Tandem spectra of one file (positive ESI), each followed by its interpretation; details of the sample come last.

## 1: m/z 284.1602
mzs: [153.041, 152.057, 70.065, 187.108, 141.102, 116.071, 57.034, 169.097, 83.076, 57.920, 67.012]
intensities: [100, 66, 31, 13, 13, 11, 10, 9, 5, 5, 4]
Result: Tentative composition C13H22N3O4+. This ion alone may not settle the call. Elutes at 25 s.

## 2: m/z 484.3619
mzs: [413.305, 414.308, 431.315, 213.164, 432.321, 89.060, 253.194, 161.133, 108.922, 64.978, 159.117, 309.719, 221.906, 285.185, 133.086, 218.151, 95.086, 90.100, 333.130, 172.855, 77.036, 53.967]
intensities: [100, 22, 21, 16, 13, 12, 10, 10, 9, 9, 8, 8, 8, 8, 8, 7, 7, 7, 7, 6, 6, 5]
annotation: ["C27H41O3+ (loss of H9NO3)", null, "C27H43O4+ (loss of 2 H2O + NH3)", "C16H21+", null, null, "C19H25+", "C12H17+", null, null, "C12H15+", null, null, null, null, null, "C7H11+", null, null, null, null, null]
Result: Likely CC(CCCC(CO)C(=O)O)C1CCC2C3C(O)CC4CC(O)CCC4(C)C3CC(O)C12C or a close isomer (C27H46O6, [M+NH4]+). Class: Steroids and steroid derivatives. (p = 0.77). Elutes at 259 s.
Structure candidates for C27H46O6 [M+NH4]+, most likely first: 0.16 CC(CCCC(CO)C(=O)O)C1CCC2C3C(O)CC4CC(O)CCC4(C)C3CC(O)C12C | 0.12 CC(CCC(O)C(C)C(=O)O)C1CCC2C3C(O)CC4CC(O)CCC4(C)C3CC(O)C12C | 0.06 CC(CC(O)CC(C)C1CCC2C3C(O)CC4CC(O)CCC4(C)C3CC(O)C12C)C(=O)O | 0.04 COCCOC(=O)CCC(C)C1CCC2C3C(O)CC4CC(O)CCC4(C)C3CC(O)C12C | 0.04 CC(CCCC(C)C1CCC2C3C(O)C(O)C4CC(O)CCC4(C)C3CC(O)C12C)C(=O)O | 0.58 something else

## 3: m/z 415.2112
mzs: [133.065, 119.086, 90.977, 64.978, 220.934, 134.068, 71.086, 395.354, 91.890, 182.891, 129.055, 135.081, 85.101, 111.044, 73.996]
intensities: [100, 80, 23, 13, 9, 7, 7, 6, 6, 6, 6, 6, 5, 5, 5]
annotation: ["C9H9O+", "C9H11+", null, null, null, null, "C5H11+", null, null, null, "C6H9O3+", "C9H11O+", "C6H13+", "C6H7O2+", null]
Result: Likely formula C24H30O6 ([M+H]+, ion C24H31O6+). (p = 0.89). Elutes at 313 s.
Structure candidates for C24H30O6 [M+H]+, most likely first: 0.17 Dimethyldibenzylidene sorbitol, Cc1ccc(C2OC3COC(c4ccc(C)c(C)c4)OC3C(C(O)CO)O2)cc1C | 0.05 Cc1ccc(C2OCC(C3OC(c4ccc(C)c(C)c4)OC3C(O)CO)O2)cc1C | 0.04 CCc1ccc(C2OC3COC(c4ccc(CC)cc4)OC3C(C(O)CO)O2)cc1 | 0.04 Cc1cc(C)cc(C2OC3COC(c4cc(C)cc(C)c4)OC3C(C(O)CO)O2)c1 | 0.03 Cc1ccc(C2OC3COC(c4ccc(C)cc4C)OC3C(C(O)CO)O2)c(C)c1 | 0.67 something else

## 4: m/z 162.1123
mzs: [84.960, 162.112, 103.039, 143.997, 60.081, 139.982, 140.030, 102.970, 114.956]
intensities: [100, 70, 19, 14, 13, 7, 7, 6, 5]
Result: Ion formula C7H16NO3+; adduct and structure open. Some main peaks are unassigned, so the spectrum may be mixed. Elutes at 48 s.

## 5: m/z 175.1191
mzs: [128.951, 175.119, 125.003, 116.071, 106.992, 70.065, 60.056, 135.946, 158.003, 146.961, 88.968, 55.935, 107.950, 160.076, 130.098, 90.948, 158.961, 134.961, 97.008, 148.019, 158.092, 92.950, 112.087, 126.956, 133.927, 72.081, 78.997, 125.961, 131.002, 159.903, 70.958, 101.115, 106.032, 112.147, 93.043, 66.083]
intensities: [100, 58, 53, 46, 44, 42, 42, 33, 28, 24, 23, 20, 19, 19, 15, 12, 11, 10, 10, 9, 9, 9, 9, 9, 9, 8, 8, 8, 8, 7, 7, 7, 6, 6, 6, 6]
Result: Tentative composition C6H15N4O2+. Some main peaks are unassigned, so the spectrum may be mixed. Elutes at 34 s.

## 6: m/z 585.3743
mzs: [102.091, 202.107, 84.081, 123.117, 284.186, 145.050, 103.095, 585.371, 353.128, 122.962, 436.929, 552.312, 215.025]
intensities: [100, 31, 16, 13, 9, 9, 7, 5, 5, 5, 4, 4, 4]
annotation: ["C5H12NO+", "C9H16NO4+", "C5H10N+", "C9H15+", "C15H26NO4+", "C6H9O4+", null, "C30H53N2O9+ precursor", null, null, null, null, null]
Result: Tentative composition C30H53N2O9+. (p = 0.69). Elutes at 138 s.
Structure candidates for C30H52N2O9 [M+H]+, most likely first: 0.10 CC1(C)CC(OC(=O)CCC(=O)OC2CC(C)(C)N(CCOC(=O)CCC(=O)O)C(C)(C)C2)CC(C)(C)N1CCO (in silico) | 0.90 something else

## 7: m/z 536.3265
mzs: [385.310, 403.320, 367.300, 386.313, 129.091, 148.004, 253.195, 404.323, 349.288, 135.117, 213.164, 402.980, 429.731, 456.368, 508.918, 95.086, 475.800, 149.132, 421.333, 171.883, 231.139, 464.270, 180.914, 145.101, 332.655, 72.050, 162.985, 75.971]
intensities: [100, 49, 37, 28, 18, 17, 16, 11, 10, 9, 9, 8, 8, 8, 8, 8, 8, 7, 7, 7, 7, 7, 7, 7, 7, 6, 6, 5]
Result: Ion formula C26H50NO8S+; adduct and structure open. Elutes at 235 s.

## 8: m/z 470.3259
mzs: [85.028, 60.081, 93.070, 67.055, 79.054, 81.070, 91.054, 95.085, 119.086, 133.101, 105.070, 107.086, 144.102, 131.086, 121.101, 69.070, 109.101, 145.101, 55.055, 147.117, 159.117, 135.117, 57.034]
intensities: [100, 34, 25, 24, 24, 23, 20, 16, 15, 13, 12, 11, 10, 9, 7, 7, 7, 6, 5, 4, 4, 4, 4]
annotation: ["C4H5O2+", "C3H10N+", "C7H9+", "C5H7+", "C6H7+", "C6H9+", "C7H7+", "C7H11+", "C9H11+", "C10H13+", "C8H9+", "C8H11+", "C7H14NO2+", "C10H11+", "C9H13+", "C5H9+", "C8H13+", "C11H13+", "C4H7+", "C11H15+", "C12H15+", "C10H15+", "C3H5O+"]
Result: Tentatively the lipid CAR 22:7 (C29H43NO4, [M+H]+). (p = 0.76). Elutes at 311 s.

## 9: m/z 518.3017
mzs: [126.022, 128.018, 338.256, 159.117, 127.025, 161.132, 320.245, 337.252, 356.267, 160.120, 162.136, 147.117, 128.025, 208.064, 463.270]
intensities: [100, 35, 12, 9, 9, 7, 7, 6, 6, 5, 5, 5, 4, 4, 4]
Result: Low-mass fragments fit 161.132 C12H17+, 159.117 C12H15+. Elutes at 203 s.

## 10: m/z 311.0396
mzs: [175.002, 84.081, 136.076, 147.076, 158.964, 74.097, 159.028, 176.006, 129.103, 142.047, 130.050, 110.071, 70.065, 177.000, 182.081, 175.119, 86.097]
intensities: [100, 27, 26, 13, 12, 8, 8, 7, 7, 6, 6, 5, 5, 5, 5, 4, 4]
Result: Low-mass fragments fit 147.076 C5H11N2O3+, 130.050 C5H8NO3+, 110.071 C5H8N3+, 84.081 C5H10N+, 74.097 C4H12N+, 70.065 C4H8N+. Often a marker: 84.081 (lysine or pipecolate immonium); isomers are possible. Elutes at 20 s.

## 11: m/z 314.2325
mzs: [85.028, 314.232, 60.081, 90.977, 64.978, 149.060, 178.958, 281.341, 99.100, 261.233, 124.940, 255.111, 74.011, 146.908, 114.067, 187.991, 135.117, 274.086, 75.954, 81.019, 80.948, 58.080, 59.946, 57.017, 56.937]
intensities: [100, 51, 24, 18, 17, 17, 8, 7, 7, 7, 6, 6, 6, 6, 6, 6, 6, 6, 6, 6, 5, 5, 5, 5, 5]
annotation: ["C4H5O2+", "C17H32NO4+ precursor", "C3H10N+", null, null, "C9H9O2+ (loss of C8H23NO2)", null, null, null, null, null, null, null, null, null, null, "C10H15+ (loss of C7H17NO4)", null, null, "CH5O4+", null, null, null, null, null]
Result: Ion formula C17H32NO4+; adduct and structure open. Class: Fatty Acyls. This scan alone may not settle the call. (p = 0.98). Elutes at 228 s.

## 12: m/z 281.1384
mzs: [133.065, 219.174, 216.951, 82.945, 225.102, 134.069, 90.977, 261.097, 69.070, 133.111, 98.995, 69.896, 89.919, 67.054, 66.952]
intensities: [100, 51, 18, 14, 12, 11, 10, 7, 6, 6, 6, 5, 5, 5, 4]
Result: Tentative composition C15H21O5+. Elutes at 304 s.

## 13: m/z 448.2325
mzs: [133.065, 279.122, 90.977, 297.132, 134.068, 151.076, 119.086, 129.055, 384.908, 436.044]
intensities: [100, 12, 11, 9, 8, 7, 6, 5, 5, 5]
annotation: ["C9H9O+", "C15H19O5+ (loss of C9H15NO2)", null, null, null, "C9H11O2+", "C9H11+", "C6H9O3+", null, null]
Result: Likely formula C24H30O7 ([M+NH4]+, ion C24H34NO7+). This scan alone may not settle the call. (p = 0.91). Elutes at 285 s.

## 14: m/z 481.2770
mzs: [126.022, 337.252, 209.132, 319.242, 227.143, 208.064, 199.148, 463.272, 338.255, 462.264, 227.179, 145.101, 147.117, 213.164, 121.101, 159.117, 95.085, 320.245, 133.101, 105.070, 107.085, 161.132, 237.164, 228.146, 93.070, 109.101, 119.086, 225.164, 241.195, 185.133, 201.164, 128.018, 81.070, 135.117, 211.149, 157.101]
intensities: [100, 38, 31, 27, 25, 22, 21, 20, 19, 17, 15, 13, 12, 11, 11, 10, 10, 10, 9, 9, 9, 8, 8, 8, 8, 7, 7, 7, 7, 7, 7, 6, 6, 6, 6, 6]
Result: Low-mass fragments fit 161.132 C12H17+, 159.117 C12H15+, 157.101 C12H13+, 147.117 C11H15+, 145.101 C11H13+, 135.117 C10H15+, 133.101 C10H13+, 121.101 C9H13+, 119.086 C9H11+, 109.101 C8H13+, 107.085 C8H11+, 105.070 C8H9+, 95.085 C7H11+, 93.070 C7H9+, 81.070 C6H9+. Elutes at 221 s.

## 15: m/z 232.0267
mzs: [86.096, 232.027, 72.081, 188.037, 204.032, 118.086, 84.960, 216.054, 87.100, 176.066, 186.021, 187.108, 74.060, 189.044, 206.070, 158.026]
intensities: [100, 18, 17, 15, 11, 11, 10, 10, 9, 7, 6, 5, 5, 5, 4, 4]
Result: Losses from the precursor: CO to 204.032, CO2 to 188.037. Low-mass fragments fit 74.060 C3H8NO+. Elutes at 23 s.

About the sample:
Organism or sample type: Mus sp.
Instrument: Q Exactive
Sample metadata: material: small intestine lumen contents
Title: Mice GI lumen contents
MassIVE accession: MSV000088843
